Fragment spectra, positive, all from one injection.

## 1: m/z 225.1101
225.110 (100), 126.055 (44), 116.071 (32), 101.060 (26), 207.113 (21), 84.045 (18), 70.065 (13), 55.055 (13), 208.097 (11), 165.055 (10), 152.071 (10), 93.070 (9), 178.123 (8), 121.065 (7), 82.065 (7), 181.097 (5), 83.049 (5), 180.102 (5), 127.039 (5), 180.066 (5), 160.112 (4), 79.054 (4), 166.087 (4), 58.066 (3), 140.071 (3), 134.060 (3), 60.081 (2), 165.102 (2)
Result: Tentative formulas, best first: C8H13N6O2+ (63% of fragment height). Low-mass fragments fit 166.087 C9H12NO2+, 165.102 C9H13N2O+, 160.112 C11H14N+, 152.071 C8H10NO2+, 116.071 C5H10NO2+, 101.060 C5H9O2+, 83.049 C5H7O+, 82.065 C5H8N+, 70.065 C4H8N+, 60.081 C3H10N+, 58.066 C3H8N+, 55.055 C4H7+. Retention 47 s.

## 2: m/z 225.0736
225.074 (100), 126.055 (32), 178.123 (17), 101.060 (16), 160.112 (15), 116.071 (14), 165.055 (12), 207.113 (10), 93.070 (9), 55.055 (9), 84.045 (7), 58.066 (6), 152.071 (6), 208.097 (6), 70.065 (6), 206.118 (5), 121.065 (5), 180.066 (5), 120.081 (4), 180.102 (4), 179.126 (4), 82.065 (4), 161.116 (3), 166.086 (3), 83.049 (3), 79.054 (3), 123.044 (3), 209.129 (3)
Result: Low-mass fragments fit 152.071 C8H10NO2+, 120.081 C8H10N+, 116.071 C5H10NO2+, 101.060 C5H9O2+, 93.070 C7H9+, 84.045 C4H6NO+, 83.049 C5H7O+, 82.065 C5H8N+, 79.054 C6H7+, 70.065 C4H8N+, 58.066 C3H8N+, 55.055 C4H7+. Retention 48 s.

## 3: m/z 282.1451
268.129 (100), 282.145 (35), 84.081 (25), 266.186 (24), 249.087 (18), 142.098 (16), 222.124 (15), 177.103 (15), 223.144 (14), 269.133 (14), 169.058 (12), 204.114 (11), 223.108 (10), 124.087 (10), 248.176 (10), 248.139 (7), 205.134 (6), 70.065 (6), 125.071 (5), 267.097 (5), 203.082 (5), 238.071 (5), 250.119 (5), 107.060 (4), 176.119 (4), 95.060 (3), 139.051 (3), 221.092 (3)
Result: Tentative formulas, best first: C13H20N3O4+ (71% of fragment height). Top candidate: [M+H]+ of C13H19N3O4. Assuming C13H20N3O4+: peaks explained: 268.129 C12H18N3O4+, 250.119 C12H16N3O3+, 223.144 C12H19N2O2+, 223.108 C11H15N2O3+, 222.124 C11H16N3O2+, 205.134 C12H17N2O+, 204.114 C11H14N3O+, 203.082 C11H11N2O2+, 177.103 C10H13N2O+, 142.098 C6H12N3O+, 125.071 C6H9N2O+, 124.087 C6H10N3+, 107.060 C6H7N2+, 84.081 C5H10N+, 70.065 C4H8N+. Mass differences fit C2H4O2 to 222.124. Retention 49 s.

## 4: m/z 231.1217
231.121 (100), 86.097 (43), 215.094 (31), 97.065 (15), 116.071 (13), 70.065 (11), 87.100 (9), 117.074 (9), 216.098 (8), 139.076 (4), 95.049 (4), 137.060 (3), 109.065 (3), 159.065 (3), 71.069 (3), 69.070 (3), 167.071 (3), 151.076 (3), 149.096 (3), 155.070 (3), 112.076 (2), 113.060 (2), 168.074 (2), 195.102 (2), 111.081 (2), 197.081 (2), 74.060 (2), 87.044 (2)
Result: Likely formula C14H15NO2 ([M+H]+, ion C14H16NO2+). What was isolated is the M+1 isotope of that ion. Retention 50 s.

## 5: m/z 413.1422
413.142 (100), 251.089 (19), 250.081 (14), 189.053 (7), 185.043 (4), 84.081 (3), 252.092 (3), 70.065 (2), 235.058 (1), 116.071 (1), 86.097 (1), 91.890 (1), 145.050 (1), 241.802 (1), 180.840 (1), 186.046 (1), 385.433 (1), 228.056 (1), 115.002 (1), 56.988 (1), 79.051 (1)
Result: Mass differences fit C6H10O5 to 251.089. Low-mass fragments fit 116.071 C5H10NO2+, 86.097 C5H12N+, 84.081 C5H10N+, 70.065 C4H8N+. Retention 51 s.

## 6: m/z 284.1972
266.187 (100, C14H24N3O2+), 284.197 (69, C14H26N3O3+ precursor), 188.071 (61), 124.087 (40, C6H10N3+), 142.098 (40, C6H12N3O+), 248.176 (28, C14H22N3O+), 70.066 (22, C4H8N+), 107.061 (20, C6H7N2+), 125.071 (20, C6H9N2O+), 249.087 (20), 154.050 (19, C7H8NO3+), 146.061 (17, C9H8NO+), 116.071 (15, C5H10NO2+), 140.035 (14, C6H6NO3+), 140.071 (14, C7H10NO2+), 81.045 (14, C4H5N2+), 266.139 (11), 267.190 (10), 98.060 (9, C5H8NO+), 84.081 (9, C5H10N+), 205.097 (9), 267.098 (9), 91.892 (7), 143.118 (7, C7H15N2O+), 89.060 (7), 142.123 (7, C8H16NO+), 167.070 (7, C9H11O3+), 249.180 (6)
Result: Likely formula C14H25N3O3 ([M+H]+, ion C14H26N3O3+). Retention 52 s.

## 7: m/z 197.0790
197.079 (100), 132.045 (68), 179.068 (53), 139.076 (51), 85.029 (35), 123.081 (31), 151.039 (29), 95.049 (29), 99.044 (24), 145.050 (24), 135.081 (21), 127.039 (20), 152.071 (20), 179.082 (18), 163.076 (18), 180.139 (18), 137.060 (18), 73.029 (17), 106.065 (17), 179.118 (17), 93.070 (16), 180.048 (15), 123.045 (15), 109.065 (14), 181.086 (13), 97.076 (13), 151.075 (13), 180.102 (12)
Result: Mass differences fit H2O to 179.068. Low-mass fragments fit 152.071 C8H10NO2+, 145.050 C6H9O4+, 127.039 C6H7O3+, 123.081 C8H11O+, 123.045 C7H7O2+, 106.065 C7H8N+, 99.044 C5H7O2+, 95.049 C6H7O+, 93.070 C7H9+, 85.029 C4H5O2+, 73.029 C3H5O2+. Retention 52 s.

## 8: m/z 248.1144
248.115 (100, C11H14N5O2+ precursor), 152.071 (12, C8H10NO2+), 230.104 (11, C11H12N5O+), 116.071 (11, C5H10NO2+), 80.050 (9, C5H6N+), 231.113 (8), 195.102 (7), 70.065 (6, C4H8N+), 167.107 (5), 213.113 (5), 104.053 (4), 183.102 (4), 112.087 (3, C5H10N3+), 149.096 (3), 177.091 (3), 197.118 (3), 155.070 (3), 155.107 (2), 215.081 (2, C10H9N5O+•), 85.065 (2, C5H9O+), 118.086 (2), 135.081 (2), 217.096 (2, C10H11N5O+•), 56.050 (2, C3H6N+), 72.081 (2, C4H10N+), 215.128 (2), 199.108 (2), 109.065 (2, C7H9O+)
Result: Ion formula probably C11H14N5O2+. Retention 53 s.

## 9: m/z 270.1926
270.193 (100, C12H24N5O2+ precursor), 211.144 (70, C11H19N2O2+), 139.039 (25), 115.039 (22), 183.150 (21, C10H19N2O+), 253.155 (16), 253.167 (11, C12H21N4O2+), 235.145 (10), 212.148 (8), 116.071 (8, C5H10NO2+), 87.044 (6, C4H7O2+), 70.065 (5, C4H8N+), 86.097 (5, C5H12N+), 103.039 (4), 72.081 (4, C4H10N+), 98.060 (4, C5H8NO+), 182.165 (3, C10H20N3+), 60.056 (3), 235.060 (3), 210.161 (3, C11H20N3O+), 89.060 (3), 253.118 (3), 95.086 (3), 175.039 (3), 107.070 (3), 74.060 (3), 127.039 (2), 217.098 (2)
Result: Likely formula C12H23N5O2 ([M+H]+, ion C12H24N5O2+). Likely class: Carboxylic acids and derivatives. Retention 53 s.
Chance of each structure for C12H23N5O2 [M+H]+: cyclo(L-Leu-Arg), CC(C)CC1NC(=O)C(CCCNC(=N)N)NC1=O (0.33); CCC(C)C1NC(=O)C(CCCNC(=N)N)NC1=O (in silico) (0.05); something else (0.62)

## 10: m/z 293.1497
293.150 (100, C15H21N2O4+ precursor), 114.055 (45, C5H8NO2+), 96.044 (31, C5H6NO+), 116.071 (29, C5H10NO2+), 70.065 (28, C4H8N+), 81.034 (18, C5H5O+), 84.081 (10, C5H10N+), 83.049 (9, C5H7O+), 130.087 (7, C6H12NO2+), 152.107 (6, C9H14NO+), 94.065 (4, C6H8N+), 253.152 (4), 115.059 (3), 86.096 (3, C5H12N+), 99.044 (2, C5H7O2+), 198.113 (2, C10H16NO3+), 230.139 (2), 150.091 (2, C9H12NO+), 249.160 (2, C14H21N2O2+), 276.087 (2), 117.074 (2), 276.122 (2, C15H18NO4+), 55.055 (2, C4H7+), 170.117 (2), 197.090 (2), 276.144 (2), 111.044 (2), 151.075 (2)
Result: Ion formula probably C15H21N2O4+. This spectrum alone may not be enough to confirm it. Retention 53 s.

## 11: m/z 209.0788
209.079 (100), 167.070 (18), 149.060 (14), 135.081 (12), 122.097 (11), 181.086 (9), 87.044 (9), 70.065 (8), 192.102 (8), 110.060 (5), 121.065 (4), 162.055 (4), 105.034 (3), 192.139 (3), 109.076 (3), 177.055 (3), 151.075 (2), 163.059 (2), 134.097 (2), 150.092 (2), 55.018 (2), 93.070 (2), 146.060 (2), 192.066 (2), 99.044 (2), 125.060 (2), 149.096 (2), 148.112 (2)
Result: Low-mass fragments fit 125.060 C7H9O2+, 99.044 C5H7O2+, 93.070 C7H9+, 87.044 C4H7O2+, 70.065 C4H8N+, 55.018 C3H3O+. Retention 54 s.

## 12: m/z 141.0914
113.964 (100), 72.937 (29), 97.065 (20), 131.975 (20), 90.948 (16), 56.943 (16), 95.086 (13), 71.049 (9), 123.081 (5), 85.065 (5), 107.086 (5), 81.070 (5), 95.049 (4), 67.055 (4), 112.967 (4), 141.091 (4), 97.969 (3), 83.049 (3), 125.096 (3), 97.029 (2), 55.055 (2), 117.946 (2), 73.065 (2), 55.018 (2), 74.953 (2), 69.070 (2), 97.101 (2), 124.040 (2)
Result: Likely formula C8H12O2 ([M+H]+, ion C8H13O2+). Much of the strong signal is not assigned to this ion. Retention 54 s.

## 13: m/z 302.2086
86.097 (100, C5H12N+), 185.165 (76, C10H21N2O+), 72.081 (76, C4H10N+), 159.113 (42, C7H15N2O2+), 213.160 (26, C11H21N2O2+), 102.091 (25, C5H12NO+), 203.140 (21, C9H19N2O3+), 116.071 (17, C5H10NO2+), 84.081 (12, C5H10N+), 186.168 (11), 187.108 (10, C8H15N2O3+), 70.065 (8, C4H8N+), 168.074 (7), 167.070 (6), 130.087 (5, C6H12NO2+), 123.117 (5, C9H15+), 87.056 (5, C3H7N2O+), 87.100 (5), 111.117 (4, C8H15+), 211.108 (4), 87.044 (4, C4H7O2+), 252.087 (4), 118.087 (4), 284.112 (4), 257.166 (4), 117.074 (3), 283.129 (3), 88.076 (3)
Result: Tentatively Val-Ala-Ile, CCC(C)C(NC(=O)C(C)NC(=O)C(N)C(C)C)C(=O)O or a related isomer (C14H27N3O4, [M+H]+). Likely class: Polypeptides. Retention 54 s.

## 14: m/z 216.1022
121.065 (100, C8H9O+), 96.044 (30, C5H6NO+), 216.102 (22, C13H14NO2+ precursor), 122.068 (9), 93.070 (6, C7H9+), 139.076 (4), 111.081 (3), 181.086 (3), 72.081 (3), 199.097 (2), 155.070 (2), 95.049 (2), 135.081 (2), 70.065 (2), 153.091 (2), 198.113 (2), 81.070 (2), 111.044 (2), 97.065 (1), 163.076 (1), 155.107 (1), 170.081 (1), 125.060 (1), 99.044 (1), 109.065 (1), 198.077 (1), 103.054 (1), 91.054 (1)
Result: Ion formula probably C13H14NO2+. Retention 55 s.

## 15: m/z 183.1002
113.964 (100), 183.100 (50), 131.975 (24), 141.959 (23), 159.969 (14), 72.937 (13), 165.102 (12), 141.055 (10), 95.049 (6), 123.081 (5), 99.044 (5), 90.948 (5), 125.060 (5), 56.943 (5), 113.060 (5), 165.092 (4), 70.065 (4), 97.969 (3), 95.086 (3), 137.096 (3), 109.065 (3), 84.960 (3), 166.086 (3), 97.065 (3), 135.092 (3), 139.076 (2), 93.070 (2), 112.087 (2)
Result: Reads as inorganic or metal-containing ion. Retention 55 s.

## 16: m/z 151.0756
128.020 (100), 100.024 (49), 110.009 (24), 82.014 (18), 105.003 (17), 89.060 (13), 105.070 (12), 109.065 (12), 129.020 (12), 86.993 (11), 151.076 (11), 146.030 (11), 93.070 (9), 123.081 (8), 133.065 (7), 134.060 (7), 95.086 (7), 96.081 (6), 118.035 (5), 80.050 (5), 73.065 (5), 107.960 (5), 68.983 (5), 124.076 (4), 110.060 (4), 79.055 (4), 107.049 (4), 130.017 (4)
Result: Composition C9H11O2+; not identified further. Much of the strong signal is not assigned to this ion. Retention 55 s.

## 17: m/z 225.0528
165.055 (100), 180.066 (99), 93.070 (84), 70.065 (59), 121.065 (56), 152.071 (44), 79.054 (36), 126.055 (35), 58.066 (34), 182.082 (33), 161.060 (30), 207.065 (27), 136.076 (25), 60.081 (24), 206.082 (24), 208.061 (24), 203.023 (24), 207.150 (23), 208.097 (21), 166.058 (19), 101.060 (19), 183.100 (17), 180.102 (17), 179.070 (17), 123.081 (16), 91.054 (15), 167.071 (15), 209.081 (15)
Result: Low-mass fragments fit 136.076 C8H10NO+, 126.055 C6H8NO2+, 121.065 C8H9O+, 101.060 C5H9O2+, 91.054 C7H7+, 79.054 C6H7+, 70.065 C4H8N+, 60.081 C3H10N+, 58.066 C3H8N+. Retention 56 s.

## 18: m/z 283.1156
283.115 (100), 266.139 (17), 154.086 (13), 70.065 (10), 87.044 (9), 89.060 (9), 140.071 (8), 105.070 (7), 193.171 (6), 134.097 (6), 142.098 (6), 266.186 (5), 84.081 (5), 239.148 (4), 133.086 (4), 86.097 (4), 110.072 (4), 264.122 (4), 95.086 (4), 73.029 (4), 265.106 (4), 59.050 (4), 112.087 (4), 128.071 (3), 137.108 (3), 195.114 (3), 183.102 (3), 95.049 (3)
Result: Mass differences fit H2O to 265.106. Low-mass fragments fit 154.086 C8H12NO2+, 142.098 C6H12N3O+, 140.071 C7H10NO2+, 137.108 C8H13N2+, 134.097 C9H12N+, 133.086 C6H13O3+, 128.071 C6H10NO2+, 112.087 C5H10N3+, 110.072 C5H8N3+, 105.070 C8H9+, 95.086 C7H11+, 95.049 C6H7O+, 89.060 C4H9O2+, 87.044 C4H7O2+, 86.097 C5H12N+, 84.081 C5H10N+, 73.029 C3H5O2+, 70.065 C4H8N+, 59.050 C3H7O+. Retention 56 s.

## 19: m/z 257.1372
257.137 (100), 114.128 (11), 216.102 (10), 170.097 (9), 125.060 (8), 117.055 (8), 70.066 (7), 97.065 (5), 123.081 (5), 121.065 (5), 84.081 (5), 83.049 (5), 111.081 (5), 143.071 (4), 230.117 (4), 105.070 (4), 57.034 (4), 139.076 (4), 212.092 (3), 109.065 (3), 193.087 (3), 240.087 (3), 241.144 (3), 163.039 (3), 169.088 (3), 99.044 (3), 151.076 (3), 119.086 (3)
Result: Low-mass fragments fit 151.076 C9H11O2+, 143.071 C7H11O3+, 139.076 C8H11O2+, 125.060 C7H9O2+, 123.081 C8H11O+, 121.065 C8H9O+, 119.086 C9H11+, 117.055 C5H9O3+, 114.128 C7H16N+, 111.081 C7H11O+, 109.065 C7H9O+, 105.070 C8H9+, 99.044 C5H7O2+, 97.065 C6H9O+, 84.081 C5H10N+, 83.049 C5H7O+, 70.066 C4H8N+, 57.034 C3H5O+. Retention 57 s.

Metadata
Organism or sample type: Homo sapiens
Instrument: Q Exactive
Study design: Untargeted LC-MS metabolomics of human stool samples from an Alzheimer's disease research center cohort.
Sample: material: stool
Dataset: U19 Stanford ADRC Samples
Keywords: metabolomics, stool samples
MassIVE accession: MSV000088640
